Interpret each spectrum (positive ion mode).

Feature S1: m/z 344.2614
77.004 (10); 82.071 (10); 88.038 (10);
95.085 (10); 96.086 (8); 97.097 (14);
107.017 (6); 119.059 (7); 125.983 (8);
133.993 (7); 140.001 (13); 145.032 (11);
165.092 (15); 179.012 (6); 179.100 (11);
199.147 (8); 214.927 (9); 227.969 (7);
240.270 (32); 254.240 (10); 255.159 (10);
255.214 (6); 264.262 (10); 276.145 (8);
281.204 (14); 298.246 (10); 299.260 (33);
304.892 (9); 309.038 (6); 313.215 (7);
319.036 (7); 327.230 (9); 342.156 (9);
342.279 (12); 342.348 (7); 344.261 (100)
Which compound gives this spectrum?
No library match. No confident formula. Small ions: 95.085 C7H11+, 88.038 C3H6NO2+. It comes off at 9.5 min.

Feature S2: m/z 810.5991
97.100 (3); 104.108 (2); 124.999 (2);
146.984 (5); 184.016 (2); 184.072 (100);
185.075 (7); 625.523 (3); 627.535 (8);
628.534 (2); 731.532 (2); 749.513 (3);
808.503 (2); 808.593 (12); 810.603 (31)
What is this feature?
Ion C46H85NO8P+, likely [M+H]+ of C46H84NO8P; structure open. Likely class: Glycerophospholipids. Confidence 0.91. It comes off at 9.6 min.
Peak assignments: 810.603 precursor; 184.072 C5H15NO4P+; 146.984 C4H4O4P+

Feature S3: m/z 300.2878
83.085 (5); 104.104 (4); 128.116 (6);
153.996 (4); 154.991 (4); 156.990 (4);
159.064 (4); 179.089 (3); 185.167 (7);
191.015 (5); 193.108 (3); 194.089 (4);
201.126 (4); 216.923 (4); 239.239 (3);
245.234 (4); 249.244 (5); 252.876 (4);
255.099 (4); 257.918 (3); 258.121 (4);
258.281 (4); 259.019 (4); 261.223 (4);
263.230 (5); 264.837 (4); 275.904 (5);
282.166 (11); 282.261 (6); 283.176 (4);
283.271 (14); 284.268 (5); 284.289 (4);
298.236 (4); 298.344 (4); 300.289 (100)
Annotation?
Ion formula probably C18H38NO2+. A better scan would help confirm this. It comes off at 9.6 min.

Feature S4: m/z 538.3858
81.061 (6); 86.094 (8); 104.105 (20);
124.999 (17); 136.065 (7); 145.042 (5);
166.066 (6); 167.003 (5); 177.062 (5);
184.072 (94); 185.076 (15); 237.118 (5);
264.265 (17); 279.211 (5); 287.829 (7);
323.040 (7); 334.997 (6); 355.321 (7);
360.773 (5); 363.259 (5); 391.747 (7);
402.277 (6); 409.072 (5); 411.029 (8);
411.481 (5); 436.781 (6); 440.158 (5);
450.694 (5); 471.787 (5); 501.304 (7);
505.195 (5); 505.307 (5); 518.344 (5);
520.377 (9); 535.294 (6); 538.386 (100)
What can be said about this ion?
Ion C27H57NO7P+, likely [M+H]+ of C27H56NO7P; structure open. Likely class: Glycerophospholipids. Confidence 0.82. It comes off at 9.6 min.
Peak assignments: 538.386 precursor; 520.377 C27H55NO6P+; 279.211 C21H27+; 264.265 C18H34N+; 184.072 C5H15NO4P+; 124.999 C2H6O4P+

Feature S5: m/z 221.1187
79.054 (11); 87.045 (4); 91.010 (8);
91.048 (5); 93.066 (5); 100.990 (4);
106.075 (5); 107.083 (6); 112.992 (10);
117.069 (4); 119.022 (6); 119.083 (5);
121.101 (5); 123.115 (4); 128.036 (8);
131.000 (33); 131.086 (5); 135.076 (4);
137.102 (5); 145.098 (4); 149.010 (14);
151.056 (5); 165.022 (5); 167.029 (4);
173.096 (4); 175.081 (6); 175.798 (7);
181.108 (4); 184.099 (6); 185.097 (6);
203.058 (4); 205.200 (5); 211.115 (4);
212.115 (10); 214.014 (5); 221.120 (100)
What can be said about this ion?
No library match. No confident formula. Neutral losses: 2 H2O to 185.097. Small ions: 131.086 C10H11+, 121.101 C9H13+, 79.054 C6H7+. It comes off at 9.7 min.

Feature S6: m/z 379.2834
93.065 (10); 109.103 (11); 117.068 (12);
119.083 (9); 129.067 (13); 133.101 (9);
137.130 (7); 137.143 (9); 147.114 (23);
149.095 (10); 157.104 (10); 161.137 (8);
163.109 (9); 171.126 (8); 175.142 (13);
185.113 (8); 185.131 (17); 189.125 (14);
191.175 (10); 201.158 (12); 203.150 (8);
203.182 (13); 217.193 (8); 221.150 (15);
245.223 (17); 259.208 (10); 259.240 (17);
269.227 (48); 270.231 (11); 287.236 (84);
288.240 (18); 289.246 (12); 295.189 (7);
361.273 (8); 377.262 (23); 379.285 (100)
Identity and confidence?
Composition C23H39O4+; not identified further. It comes off at 9.7 min.

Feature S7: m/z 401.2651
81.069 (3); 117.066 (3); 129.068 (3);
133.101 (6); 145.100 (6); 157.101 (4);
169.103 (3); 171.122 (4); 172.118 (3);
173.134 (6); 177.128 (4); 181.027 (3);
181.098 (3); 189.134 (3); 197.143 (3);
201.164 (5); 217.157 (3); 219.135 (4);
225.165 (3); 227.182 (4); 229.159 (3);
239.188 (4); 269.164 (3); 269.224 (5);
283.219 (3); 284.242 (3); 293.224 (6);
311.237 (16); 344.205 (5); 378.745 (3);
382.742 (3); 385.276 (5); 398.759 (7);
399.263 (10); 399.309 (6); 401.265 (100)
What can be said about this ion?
Ion formula probably C23H38NaO4+. This ion alone may not settle the call. It comes off at 9.7 min.

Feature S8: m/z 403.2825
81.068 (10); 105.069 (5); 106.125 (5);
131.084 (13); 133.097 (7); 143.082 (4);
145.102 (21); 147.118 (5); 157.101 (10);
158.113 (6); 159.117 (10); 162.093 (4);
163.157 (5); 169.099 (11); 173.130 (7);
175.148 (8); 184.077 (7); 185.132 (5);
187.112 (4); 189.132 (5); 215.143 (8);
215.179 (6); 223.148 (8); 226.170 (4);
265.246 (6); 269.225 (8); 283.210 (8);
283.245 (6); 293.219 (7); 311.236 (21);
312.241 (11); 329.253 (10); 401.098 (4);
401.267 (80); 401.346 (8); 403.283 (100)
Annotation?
Ion formula probably C25H39O4+. It comes off at 9.8 min.

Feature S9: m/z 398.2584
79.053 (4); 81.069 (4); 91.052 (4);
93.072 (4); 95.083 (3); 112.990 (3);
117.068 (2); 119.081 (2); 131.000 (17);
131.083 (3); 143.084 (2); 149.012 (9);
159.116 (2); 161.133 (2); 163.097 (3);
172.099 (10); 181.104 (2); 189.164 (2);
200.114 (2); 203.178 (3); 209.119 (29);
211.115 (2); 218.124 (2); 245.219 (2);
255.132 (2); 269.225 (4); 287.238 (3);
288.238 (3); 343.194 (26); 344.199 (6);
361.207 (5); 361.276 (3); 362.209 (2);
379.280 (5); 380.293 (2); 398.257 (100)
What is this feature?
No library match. No confident formula. Small ions: 159.116 C12H15+, 81.069 C6H9+. It comes off at 9.8 min.

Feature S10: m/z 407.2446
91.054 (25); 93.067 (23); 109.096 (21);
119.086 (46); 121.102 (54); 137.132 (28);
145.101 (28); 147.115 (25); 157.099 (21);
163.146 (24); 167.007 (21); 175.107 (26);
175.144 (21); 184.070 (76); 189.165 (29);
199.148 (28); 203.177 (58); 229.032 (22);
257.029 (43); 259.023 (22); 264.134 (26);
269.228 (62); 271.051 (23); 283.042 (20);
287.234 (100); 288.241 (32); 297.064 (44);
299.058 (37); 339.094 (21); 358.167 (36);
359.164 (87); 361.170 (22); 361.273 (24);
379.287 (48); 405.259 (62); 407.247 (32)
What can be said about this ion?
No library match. No confident formula. Small ions: 145.101 C11H13+, 137.132 C10H17+, 119.086 C9H11+, 91.054 C7H7+. Commonly read as 91.054 (benzyl or tropylium), though other structures fit. It comes off at 9.8 min.

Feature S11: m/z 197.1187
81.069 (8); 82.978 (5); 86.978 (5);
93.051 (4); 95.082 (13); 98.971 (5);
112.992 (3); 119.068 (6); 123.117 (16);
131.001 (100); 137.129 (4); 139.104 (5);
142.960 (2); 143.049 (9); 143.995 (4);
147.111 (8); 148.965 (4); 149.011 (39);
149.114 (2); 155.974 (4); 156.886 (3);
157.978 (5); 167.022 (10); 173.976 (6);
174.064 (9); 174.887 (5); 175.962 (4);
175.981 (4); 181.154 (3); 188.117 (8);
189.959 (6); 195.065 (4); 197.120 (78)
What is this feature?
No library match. No confident formula. Small ions: 123.117 C9H15+. It comes off at 9.9 min.

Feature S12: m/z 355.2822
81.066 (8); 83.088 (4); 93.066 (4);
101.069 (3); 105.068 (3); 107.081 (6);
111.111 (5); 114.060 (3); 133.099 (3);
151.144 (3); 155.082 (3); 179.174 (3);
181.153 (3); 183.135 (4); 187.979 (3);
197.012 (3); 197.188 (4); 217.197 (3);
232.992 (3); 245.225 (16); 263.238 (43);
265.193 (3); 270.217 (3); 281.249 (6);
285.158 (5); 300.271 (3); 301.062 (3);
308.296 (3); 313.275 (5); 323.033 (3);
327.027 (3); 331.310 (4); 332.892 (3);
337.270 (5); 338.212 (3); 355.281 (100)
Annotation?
Composition C21H39O4+; not identified further. It comes off at 9.9 min.

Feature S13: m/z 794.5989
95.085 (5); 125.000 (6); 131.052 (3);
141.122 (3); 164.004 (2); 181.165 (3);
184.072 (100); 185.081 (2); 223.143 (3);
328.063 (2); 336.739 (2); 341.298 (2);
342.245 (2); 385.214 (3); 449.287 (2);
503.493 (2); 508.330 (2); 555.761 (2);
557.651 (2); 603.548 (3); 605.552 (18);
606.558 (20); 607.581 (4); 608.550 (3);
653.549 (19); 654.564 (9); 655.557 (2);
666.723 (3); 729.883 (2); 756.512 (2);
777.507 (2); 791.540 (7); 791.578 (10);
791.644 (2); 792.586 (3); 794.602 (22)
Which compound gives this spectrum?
Ion formula probably C46H85NO7P+. Confidence 0.58. It comes off at 9.9 min.
Peak assignments: 794.602 precursor; 184.072 C5H15NO4P+; 125.000 C2H6O4P+; 95.085 C7H11+

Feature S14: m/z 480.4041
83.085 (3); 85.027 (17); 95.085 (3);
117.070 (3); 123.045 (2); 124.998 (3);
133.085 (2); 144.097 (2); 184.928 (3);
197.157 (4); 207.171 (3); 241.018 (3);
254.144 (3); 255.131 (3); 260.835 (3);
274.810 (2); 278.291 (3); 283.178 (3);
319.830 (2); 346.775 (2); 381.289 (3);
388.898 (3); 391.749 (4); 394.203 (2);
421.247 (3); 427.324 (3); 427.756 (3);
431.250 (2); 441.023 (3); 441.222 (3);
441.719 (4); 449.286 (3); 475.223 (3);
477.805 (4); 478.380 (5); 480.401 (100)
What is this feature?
Ion formula probably C29H54NO4+. It comes off at 10.0 min.

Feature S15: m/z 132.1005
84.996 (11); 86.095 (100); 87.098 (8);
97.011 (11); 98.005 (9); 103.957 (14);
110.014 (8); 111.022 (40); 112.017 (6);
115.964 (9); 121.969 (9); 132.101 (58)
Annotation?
Ion C6H14NO2+, likely [M+H]+ of C6H13NO2; structure open. Likely class: Carboxylic acids and derivatives. A better scan would help confirm this. Confidence 0.85. It comes off at 10.0 min.
Peak assignments: 132.101 precursor; 86.095 C5H12N+
Chance of each structure for C6H13NO2 [M+H]+: Leucine, CC(C)CC(N)C(=O)O: 46%; Isoleucine, CCC(C)C(N)C(=O)O: 8%; something else: 46%

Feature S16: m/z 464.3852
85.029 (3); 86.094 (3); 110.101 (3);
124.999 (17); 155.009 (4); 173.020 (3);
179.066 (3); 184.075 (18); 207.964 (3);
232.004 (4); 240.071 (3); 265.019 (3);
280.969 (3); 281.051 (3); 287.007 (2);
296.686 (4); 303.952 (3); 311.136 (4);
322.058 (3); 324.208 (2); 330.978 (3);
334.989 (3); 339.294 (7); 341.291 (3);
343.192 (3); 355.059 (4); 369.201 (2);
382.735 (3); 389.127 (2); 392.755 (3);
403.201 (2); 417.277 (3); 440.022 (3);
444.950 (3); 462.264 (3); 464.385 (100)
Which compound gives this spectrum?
Ion formula probably C25H55NO4P+. It comes off at 10.1 min.

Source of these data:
Organism or sample type: Mus musculus
MS platform: maXis
Sample metadata: health: autism spectrum disorder model
Project: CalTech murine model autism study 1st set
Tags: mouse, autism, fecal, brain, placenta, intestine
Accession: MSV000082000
